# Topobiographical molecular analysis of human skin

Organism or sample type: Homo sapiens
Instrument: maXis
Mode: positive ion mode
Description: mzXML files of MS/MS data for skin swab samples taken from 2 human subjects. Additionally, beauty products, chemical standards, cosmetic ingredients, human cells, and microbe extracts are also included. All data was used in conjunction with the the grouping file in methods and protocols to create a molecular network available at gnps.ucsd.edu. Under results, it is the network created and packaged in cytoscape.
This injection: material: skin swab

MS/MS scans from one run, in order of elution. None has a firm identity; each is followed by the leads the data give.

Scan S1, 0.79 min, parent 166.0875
[120.0808:10000] [C8H10N+ (loss of CH2O2)] [121.0846:2289] [166.0877:1975] [103.0534:1943] [C8H7+ (loss of CH5NO2)]
[131.0506:1285] [109.0282:721] [C6H5O2+ (loss of C3H7N)] [118.0641:721] [C8H8N+ (loss of CH4O2)] [132.0512:721]
[155.0665:690] [164.0716:659] [105.9631:627] [125.1004:627]
[130.8305:627] [140.0425:627]
Ion C9H12NO2+, likely [M+H]+ of C9H11NO2; structure open. (p = 0.88).
Structure candidates for C9H11NO2 [M+H]+, most likely first: Phenylalanine, NC(Cc1ccccc1)C(=O)O: 13%; other: 87%

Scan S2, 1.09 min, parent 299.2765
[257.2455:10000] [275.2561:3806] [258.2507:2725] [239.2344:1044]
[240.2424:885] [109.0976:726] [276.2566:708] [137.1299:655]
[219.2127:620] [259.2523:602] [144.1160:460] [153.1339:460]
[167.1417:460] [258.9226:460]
Ion formula probably C18H36NO2+. The selected precursor is its M+1 isotope peak. (p = 0.58)

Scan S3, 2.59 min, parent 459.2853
[133.0849:10000] [C6H13O3+] [459.2793:7246] [C20H43O11+ precursor] [177.1103:5293] [C8H17O4+] [221.1357:2852] [C10H21O5+]
[415.2499:1777] [C18H39O10+ (loss of C2H4O)] [283.1766:1543] [C12H27O7+] [265.1643:1309] [C12H25O6+] [327.1913:918]
[134.0896:859] [371.2245:801] [C16H35O9+ (loss of C4H8O2)] [89.0579:742] [C4H9O2+] [178.1143:742]
[239.1473:742] [C10H23O6+] [219.1188:684]
[M+H]+ of C20H42O11, probably decaethylene glycol, OCCOCCOCCOCCOCCOCCOCCOCCOCCOCCO. (p = 0.83).
Structure candidates for C20H42O11 [M+H]+, most likely first: decaethylene glycol, OCCOCCOCCOCCOCCOCCOCCOCCOCCOCCO: 83%; other: 17%

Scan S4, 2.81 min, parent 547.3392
[547.3337:10000] [C24H51O13+ precursor] [133.0845:5483] [C6H13O3+] [177.1128:4133] [C8H17O4+] [309.1938:1846]
[353.2153:1681] [C16H33O8+] [221.1389:1598] [C10H21O5+] [545.1981:1460] [265.1626:1405] [C12H25O6+]
[178.1147:1157] [415.2490:1047] [C18H39O10+] [504.3065:937] [131.0675:854]
[291.1319:771] [545.3169:771]
[M+H]+ of C24H50O13, probably dodecaethylene glycol, OCCOCCOCCOCCOCCOCCOCCOCCOCCOCCOCCOCCO. (p = 0.82).
Structure candidates for C24H50O13 [M+H]+, most likely first: dodecaethylene glycol, OCCOCCOCCOCCOCCOCCOCCOCCOCCOCCOCCOCCO: 82%; other: 18%

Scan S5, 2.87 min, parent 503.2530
[209.1531:10000] [C13H21O2+] [191.1408:5361] [C13H19O+] [133.0990:4133] [C10H13+] [181.0480:3882] [C9H9O4+]
[137.0958:2822] [C9H13O+] [210.1565:1509] [149.1273:1425] [121.0987:1340] [C9H13+]
[192.1457:1061] [199.0550:1061] [343.0969:1061] [C15H19O9+] [134.1026:978]
[122.0716:894] [139.0701:810]
Ion C24H39O11+, likely [M+H]+ of C24H38O11; structure open. (p = 0.79).
Structure candidates for C24H38O11 [M+H]+, most likely first: CC1=CC(=O)CC(C)(C)C1C=CC(C)OC1OC(CO)C(O)C(O)C1OC1OCC(O)(CO)C1O: 8%; Eriojaposide A, CC1=CC(=O)CC(C)(C)C1C=CC(C)OC1OC(COC2OCC(O)C(O)C2O)C(O)C(O)C1O: 8%; 3-Oxo-alpha-ionol 9-[apiosyl-(1->6)-glucoside], CC1=CC(=O)CC(C)(C)C1C=CC(C)OC1OC(COC2OCC(O)(CO)C2O)C(O)C(O)C1O: 4%; other: 80%

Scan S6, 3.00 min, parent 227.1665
[209.1530:10000] [C13H21O2+ (loss of H2O)] [127.1090:4138] [191.1413:4028] [C13H19O+ (loss of 2 H2O)] [151.1110:3369] [C10H15O+ (loss of C3H8O2)]
[123.0770:3003] [99.0440:2637] [C5H7O2+] [210.1617:2344] [109.0999:2271] [C8H13+]
[119.0838:2271] [C9H11+] [125.0987:2124] [173.1309:1794] [C13H17+ (loss of 3 H2O)] [133.1014:1685] [C10H13+ (loss of C3H10O3)]
[181.1225:1611] [C11H17O2+ (loss of C2H6O)] [124.0834:1575]
Ion formula probably C13H23O3+. (p = 0.81)

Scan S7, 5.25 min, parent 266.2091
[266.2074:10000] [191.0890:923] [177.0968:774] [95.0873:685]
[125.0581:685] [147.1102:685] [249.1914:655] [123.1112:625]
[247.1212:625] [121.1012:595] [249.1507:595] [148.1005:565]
Composition C14H29NNaO2+; not identified further. This ion alone may not settle the call.

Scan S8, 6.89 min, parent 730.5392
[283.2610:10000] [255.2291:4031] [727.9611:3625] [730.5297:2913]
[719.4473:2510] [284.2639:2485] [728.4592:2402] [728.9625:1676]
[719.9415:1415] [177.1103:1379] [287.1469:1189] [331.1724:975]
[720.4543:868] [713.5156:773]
Ion formula probably C37H77O13+. The selected precursor is its M+1 isotope peak. (p = 0.59)

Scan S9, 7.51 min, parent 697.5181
[283.2620:10000] [C18H35O2+] [284.2652:1805] [311.2926:1104] [C20H39O2+] [177.1130:794] [C8H17O4+]
[133.0849:691] [C6H13O3+] [285.2666:547] [327.2914:500] [C20H39O3+] [265.1603:366]
[243.1554:361] [309.1895:284] [415.3358:273] [283.1701:237]
[371.3179:237] [686.9596:217]
Tentatively CCCCCCCCCCCCCCCC(=O)OCCOCCOCCOCCOCCOCCOCCOCCOCCOCCO or a related isomer (C36H72O12, [M+H]+). Class: Fatty Acyls. (p = 0.60).
Structure candidates for C36H72O12 [M+H]+, most likely first: CCCCCCCCCCCCCCCC(=O)OCCOCCOCCOCCOCCOCCOCCOCCOCCOCCO: 60%; other: 40%

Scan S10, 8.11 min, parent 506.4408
[489.4150:10000] [C28H57O6+ (loss of NH3)] [490.4209:3147] [506.4368:2549] [C28H60NO6+ precursor] [239.1476:2072] [C10H23O6+]
[493.4130:1952] [133.0840:1674] [423.3087:1394] [383.3421:1355]
[173.1450:1075] [178.1194:916] [190.0981:916] [258.8011:916]
[386.3633:916] [C23H48NO3+] [449.7910:916]
Tentatively CCCCCCCCC=CCCCCCCCCOCCOCCOCCOCCOCCO or a related isomer (C28H56O6, [M+NH4]+). This scan alone may not settle the call. (p = 0.54).
Structure candidates for C28H56O6 [M+NH4]+, most likely first: CCCCCCCCC=CCCCCCCCCOCCOCCOCCOCCOCCO: 54%; other: 46%

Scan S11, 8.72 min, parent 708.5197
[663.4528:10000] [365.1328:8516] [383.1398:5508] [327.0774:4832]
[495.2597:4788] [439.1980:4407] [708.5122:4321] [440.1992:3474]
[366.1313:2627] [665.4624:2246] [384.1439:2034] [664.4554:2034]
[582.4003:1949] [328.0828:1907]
Ion formula probably C35H75NNaO11+. This ion alone may not settle the call.
